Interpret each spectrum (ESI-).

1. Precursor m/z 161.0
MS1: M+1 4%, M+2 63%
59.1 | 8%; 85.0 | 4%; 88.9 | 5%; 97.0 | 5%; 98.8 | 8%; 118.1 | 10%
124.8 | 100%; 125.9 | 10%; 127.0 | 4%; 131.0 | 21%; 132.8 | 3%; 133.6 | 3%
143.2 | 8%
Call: Ion formula probably C6H3Cl2O-. This spectrum alone may not be enough to confirm it. RT = 2851 s Energy setting: 35.

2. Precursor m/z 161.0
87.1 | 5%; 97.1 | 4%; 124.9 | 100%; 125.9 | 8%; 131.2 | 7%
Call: Ion formula probably C6H3Cl2O-. This spectrum alone may not be enough to confirm it. RT = 2881 s Energy setting: 35.

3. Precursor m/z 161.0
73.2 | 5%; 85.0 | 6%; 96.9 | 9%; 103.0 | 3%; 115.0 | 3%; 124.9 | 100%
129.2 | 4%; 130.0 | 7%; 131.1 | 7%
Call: Ion formula probably C6H3Cl2O-. This spectrum alone may not be enough to confirm it. RT = 2985 s Energy setting: 35.

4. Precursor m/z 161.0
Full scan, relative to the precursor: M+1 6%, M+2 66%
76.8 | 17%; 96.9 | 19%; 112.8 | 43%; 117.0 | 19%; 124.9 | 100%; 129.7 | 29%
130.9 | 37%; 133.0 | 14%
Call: Ion formula probably C6H3Cl2O-. This spectrum alone may not be enough to confirm it. RT = 3066 s Energy setting: 35.

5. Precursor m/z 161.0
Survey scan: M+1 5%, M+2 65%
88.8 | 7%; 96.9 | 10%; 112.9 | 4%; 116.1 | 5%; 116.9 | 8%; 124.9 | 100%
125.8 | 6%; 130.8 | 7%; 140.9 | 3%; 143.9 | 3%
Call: Ion formula probably C6H3Cl2O-. This spectrum alone may not be enough to confirm it. RT = 3171 s Energy setting: 35.

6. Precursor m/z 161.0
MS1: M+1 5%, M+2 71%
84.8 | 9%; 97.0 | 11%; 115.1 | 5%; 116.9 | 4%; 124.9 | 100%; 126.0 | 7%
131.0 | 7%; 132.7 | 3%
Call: Ion formula probably C6H3Cl2O-. This spectrum alone may not be enough to confirm it. RT = 3295 s Energy setting: 35.

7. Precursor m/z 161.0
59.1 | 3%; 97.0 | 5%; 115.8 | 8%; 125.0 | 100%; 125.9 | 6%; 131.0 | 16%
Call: Ion formula probably C6H3Cl2O-. This spectrum alone may not be enough to confirm it. RT = 3508 s Energy setting: 35.

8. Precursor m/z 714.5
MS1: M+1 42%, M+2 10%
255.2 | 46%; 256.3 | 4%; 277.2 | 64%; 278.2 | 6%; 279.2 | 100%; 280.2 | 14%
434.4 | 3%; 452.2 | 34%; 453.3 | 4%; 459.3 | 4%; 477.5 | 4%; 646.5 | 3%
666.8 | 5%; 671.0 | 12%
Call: Ion formula probably C39H73NO8P-. This spectrum alone may not be enough to confirm it. Estimated probability 0.61. RT = 3655 s Energy setting: 35.

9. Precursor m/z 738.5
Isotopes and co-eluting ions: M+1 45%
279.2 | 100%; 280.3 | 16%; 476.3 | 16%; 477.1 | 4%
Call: Ion formula probably C41H73NO8P-. This spectrum alone may not be enough to confirm it. Estimated probability 0.83. RT = 3703 s Energy setting: 35.

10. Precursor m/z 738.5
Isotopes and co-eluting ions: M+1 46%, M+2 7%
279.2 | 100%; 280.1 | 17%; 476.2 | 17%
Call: Ion formula probably C41H73NO8P-. This spectrum alone may not be enough to confirm it. Estimated probability 0.75. RT = 3786 s Energy setting: 35.

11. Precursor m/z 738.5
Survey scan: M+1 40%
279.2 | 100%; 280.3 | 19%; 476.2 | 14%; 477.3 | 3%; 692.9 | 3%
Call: Ion formula probably C41H73NO8P-. This spectrum alone may not be enough to confirm it. Estimated probability 0.81. RT = 3842 s Energy setting: 35.

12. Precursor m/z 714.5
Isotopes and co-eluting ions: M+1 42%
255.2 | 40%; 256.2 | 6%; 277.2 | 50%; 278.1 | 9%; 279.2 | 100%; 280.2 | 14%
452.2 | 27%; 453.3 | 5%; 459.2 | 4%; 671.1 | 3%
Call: Ion formula probably C39H73NO8P-. This spectrum alone may not be enough to confirm it. Estimated probability 0.61. RT = 3953 s Energy setting: 35.

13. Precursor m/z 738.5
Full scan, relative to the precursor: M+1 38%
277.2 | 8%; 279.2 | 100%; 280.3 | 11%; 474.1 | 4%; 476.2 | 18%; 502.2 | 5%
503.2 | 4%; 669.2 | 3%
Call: Ion formula probably C41H73NO8P-. This spectrum alone may not be enough to confirm it. RT = 4061 s Energy setting: 35.

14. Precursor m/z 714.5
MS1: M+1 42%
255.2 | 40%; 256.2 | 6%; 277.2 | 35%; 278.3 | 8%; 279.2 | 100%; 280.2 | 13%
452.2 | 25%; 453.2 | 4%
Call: Ion formula probably C39H73NO8P-. This spectrum alone may not be enough to confirm it. RT = 4094 s Energy setting: 35.

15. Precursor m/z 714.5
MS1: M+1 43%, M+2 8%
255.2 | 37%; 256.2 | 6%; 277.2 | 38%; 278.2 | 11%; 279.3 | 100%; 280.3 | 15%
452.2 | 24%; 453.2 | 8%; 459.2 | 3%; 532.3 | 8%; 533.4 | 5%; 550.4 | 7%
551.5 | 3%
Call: Ion formula probably C39H73NO8P-. This spectrum alone may not be enough to confirm it. RT = 4172 s Energy setting: 35.

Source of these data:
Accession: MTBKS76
